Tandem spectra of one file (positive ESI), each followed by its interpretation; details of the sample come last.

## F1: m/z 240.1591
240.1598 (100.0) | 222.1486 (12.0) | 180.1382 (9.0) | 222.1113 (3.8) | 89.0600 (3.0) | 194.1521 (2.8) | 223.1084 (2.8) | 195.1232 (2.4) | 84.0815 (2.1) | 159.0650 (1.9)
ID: Ion C13H22NO3+, likely [M+H]+ of C13H21NO3; structure open. (p = 0.74). RT 1.9 min.
Assigned peaks: 240.1598 C13H22NO3+ precursor; 222.1486 C13H20NO2+; 180.1382 C11H18NO+; 84.0815 C5H10N+

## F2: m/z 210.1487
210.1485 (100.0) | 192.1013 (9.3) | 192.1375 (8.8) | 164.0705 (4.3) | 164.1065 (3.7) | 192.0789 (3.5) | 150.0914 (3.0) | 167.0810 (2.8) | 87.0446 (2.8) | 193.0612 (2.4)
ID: Ion C12H20NO2+, likely [M+H]+ of C12H19NO2; structure open. RT 1.9 min.

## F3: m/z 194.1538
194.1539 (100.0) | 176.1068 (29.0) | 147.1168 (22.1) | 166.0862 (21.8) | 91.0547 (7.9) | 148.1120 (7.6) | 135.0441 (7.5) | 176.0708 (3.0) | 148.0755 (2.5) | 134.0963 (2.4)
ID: Ion C12H20NO+, likely [M+H]+ of C12H19NO; structure open. RT 1.9 min.

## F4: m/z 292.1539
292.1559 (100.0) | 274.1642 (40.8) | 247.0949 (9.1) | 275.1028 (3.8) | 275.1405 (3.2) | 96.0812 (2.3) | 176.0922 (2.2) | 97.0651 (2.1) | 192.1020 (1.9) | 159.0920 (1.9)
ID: The ion is C16H22NO4+. This scan alone may not settle the call. RT 2.0 min.

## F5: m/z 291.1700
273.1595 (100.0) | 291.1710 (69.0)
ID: [M+H]+ of C16H22N2O3; a weak lead is Procaterol, CCC(NC(C)C)C(O)c1ccc(O)c2nc(O)ccc12 or something close to it. (p = 0.63). RT 2.0 min.
Chance of each structure for C16H22N2O3 [M+H]+: Procaterol, CCC(NC(C)C)C(O)c1ccc(O)c2nc(O)ccc12 39%; CC1CC23NC4CCN2C(=O)CCC32C(CC(=O)C42)C1O (in silico) 3%; something else 58%
Assigned peaks: 291.1710 C16H23N2O3+ precursor; 273.1595 C16H21N2O2+

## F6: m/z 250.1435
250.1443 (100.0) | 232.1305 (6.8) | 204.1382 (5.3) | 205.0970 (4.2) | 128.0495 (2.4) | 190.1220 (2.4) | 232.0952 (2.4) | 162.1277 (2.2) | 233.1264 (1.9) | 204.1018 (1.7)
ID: The ion is C14H20NO3+. (p = 0.93). RT 2.1 min.
Assigned peaks: 250.1443 C14H20NO3+ precursor; 204.1382 C13H18NO+; 204.1018 C12H14NO2+; 162.1277 C11H16N+; 128.0495 C9H6N+

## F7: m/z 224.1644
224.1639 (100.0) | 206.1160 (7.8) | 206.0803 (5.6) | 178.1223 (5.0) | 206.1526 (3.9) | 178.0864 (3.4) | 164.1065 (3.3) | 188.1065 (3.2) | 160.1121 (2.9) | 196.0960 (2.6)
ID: Ion formula probably C13H22NO2+. RT 2.1 min.

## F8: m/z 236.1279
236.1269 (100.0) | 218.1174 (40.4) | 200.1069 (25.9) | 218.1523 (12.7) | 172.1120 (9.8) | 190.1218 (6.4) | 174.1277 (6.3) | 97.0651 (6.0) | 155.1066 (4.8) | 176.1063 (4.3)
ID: Ion C13H18NO3+, likely [M+H]+ of C13H17NO3; structure open. (p = 0.88). RT 2.2 min.
Chance of each structure for C13H17NO3 [M+H]+: Virosine B, O=C1C=C2CC3C(O)CC2(O1)C1CCCCN31 8%; O=C1C=C2CC(O)C3CC2(O1)C1CCCCN31 4%; something else 88%
Assigned peaks: 236.1269 C13H18NO3+ precursor; 218.1174 C13H16NO2+; 200.1069 C13H14NO+; 174.1277 C12H16N+; 172.1120 C12H14N+; 155.1066 C9H15O2+; 97.0651 C6H9O+

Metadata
Source given for the study: environmental samples
Instrument: Q Exactive
Time: 20 h
Dose: 1 ng
Setting: coastal seawater pier
Treatment: xenobiotic mix spike
Material: seawater extracted on PPL resin
Storage ph: 7
Data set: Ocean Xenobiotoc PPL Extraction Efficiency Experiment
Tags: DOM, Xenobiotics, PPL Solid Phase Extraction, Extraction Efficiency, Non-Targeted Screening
